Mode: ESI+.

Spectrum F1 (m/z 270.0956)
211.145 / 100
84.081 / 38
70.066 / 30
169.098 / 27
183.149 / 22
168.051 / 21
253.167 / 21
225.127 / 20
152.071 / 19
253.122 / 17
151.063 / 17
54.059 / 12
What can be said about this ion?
Fragments with one fitting formula: 152.071 C8H10NO2+, 84.081 C5H10N+, 70.066 C4H8N+. RT = 0.7 min

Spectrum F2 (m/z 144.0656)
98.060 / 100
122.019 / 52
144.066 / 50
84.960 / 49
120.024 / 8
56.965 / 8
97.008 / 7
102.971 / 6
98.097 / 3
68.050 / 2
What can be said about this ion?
Composition C6H10NO3+; not identified further. Another ion of the same compound would help confirm this. RT = 1.0 min

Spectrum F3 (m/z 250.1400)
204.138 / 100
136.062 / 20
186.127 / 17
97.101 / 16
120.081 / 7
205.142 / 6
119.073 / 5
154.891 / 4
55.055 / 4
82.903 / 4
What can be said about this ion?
Ion formula probably C12H21NNaO3+. Another ion of the same compound would help confirm this. RT = 2.1 min

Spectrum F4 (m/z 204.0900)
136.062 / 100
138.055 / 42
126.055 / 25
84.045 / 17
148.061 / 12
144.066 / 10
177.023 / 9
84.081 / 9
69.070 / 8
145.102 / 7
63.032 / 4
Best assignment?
Fragments with one fitting formula: 138.055 C7H8NO2+, 84.081 C5H10N+, 84.045 C4H6NO+, 69.070 C5H9+. RT = 2.5 min

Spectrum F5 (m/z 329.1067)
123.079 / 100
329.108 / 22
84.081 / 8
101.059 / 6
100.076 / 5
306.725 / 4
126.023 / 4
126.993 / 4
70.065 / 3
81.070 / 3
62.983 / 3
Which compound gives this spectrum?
Fragments with one fitting formula: 100.076 C5H10NO+, 84.081 C5H10N+. RT = 2.8 min

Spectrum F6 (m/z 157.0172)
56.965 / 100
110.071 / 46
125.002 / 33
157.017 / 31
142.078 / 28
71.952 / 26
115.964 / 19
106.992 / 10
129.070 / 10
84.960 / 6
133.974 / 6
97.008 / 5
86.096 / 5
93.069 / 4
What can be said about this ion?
Reads as inorganic or metal-containing ion. A better scan would help confirm this. Estimated probability 0.78. RT = 3.3 min

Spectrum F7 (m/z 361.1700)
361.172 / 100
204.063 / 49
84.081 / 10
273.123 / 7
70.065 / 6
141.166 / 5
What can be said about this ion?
Fragments with one fitting formula: 84.081 C5H10N+, 70.065 C4H8N+. RT = 3.4 min

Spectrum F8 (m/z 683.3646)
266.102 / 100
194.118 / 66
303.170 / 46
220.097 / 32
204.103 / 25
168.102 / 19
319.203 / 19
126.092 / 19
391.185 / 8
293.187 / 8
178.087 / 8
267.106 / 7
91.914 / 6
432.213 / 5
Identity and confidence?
Fragments with one fitting formula: 168.102 C9H14NO2+, 126.092 C7H12NO+. RT = 4.3 min

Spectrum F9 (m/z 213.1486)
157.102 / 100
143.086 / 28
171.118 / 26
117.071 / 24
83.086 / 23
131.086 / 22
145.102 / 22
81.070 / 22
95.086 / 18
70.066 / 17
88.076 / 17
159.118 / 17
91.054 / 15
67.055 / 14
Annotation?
Losses from the precursor: 3 H2O to 159.118. Fragments with one fitting formula: 95.086 C7H11+, 83.086 C6H11+, 81.070 C6H9+, 67.055 C5H7+. RT = 4.6 min

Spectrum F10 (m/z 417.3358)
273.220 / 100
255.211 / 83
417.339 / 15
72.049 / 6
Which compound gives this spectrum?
Tentatively Tigogenin, CC1CCC2(OC1)OC1CC3C4CCC5CC(O)CCC5(C)C4CCC3(C)C1C2C or a related isomer (C27H44O3, [M+H]+). Estimated probability 0.52. RT = 8.4 min.
Possible structures for C27H44O3 [M+H]+ (probability): Tigogenin, CC1CCC2(OC1)OC1CC3C4CCC5CC(O)CCC5(C)C4CCC3(C)C1C2C (0.41) | CC1=C(CCC(C)CO)OC2CC3C4CCC5CC(O)CCC5(C)C4CCC3(C)C12 (0.22) | CC1CCC2(OC1)OC1CC3C4CCC5CCCCC5(C)C4CC(O)C3(C)C1C2C (0.06) | CC1CCC2(OC1)OC1CC3C4CCC5CCC(O)CC5(C)C4CCC3(C)C1C2C (0.03) | none of these (0.28)
Assigned peaks: 255.211: C19H27+ | 273.220: C19H29O+ | 417.339: precursor

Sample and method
Sample origin: Mus musculus
MS platform: Q Exactive
Material: stool
Treatment: BBS (control)
Time: pre sleep deprivation
Extract: methanol-water (1:1)
Latitude and longitude as deposited: 42.06 N, 87.67 W
Sleep: sleep deprivation
Strain: C57BL/6N
Method: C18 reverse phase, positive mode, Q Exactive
Study: ONR Primary - Stool
Repository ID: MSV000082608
